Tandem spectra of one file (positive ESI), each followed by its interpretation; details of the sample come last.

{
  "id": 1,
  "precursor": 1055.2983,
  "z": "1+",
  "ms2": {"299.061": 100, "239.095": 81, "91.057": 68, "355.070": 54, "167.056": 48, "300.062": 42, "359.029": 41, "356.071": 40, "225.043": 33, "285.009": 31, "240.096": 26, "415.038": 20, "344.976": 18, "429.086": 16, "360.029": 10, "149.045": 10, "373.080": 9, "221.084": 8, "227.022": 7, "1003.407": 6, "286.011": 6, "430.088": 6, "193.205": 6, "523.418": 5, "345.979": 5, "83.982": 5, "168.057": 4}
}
Reads as siloxane background ion. Estimated probability 0.95. RT 6.9 min.

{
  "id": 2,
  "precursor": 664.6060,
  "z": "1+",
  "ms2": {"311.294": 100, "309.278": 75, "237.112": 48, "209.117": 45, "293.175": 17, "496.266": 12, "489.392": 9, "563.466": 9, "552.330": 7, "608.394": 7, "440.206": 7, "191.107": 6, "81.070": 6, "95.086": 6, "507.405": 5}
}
Small ions: 95.086 C7H11+, 81.070 C6H9+. No confident formula. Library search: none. RT 6.9 min.

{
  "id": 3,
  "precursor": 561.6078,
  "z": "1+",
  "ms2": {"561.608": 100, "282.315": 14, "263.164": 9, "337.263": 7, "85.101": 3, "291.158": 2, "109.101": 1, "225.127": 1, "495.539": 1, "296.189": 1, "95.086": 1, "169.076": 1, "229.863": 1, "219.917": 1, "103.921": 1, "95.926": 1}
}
Small ions: 95.086 C7H11+, 85.101 C6H13+. No confident formula. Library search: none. RT 6.9 min.

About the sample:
Instrument: Q-Exactive
Study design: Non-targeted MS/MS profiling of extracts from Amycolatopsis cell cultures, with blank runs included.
Method: Q-Exactive LC-MS/MS
Run type: blank
Dataset: Amycolatopsis Extracts
Accession: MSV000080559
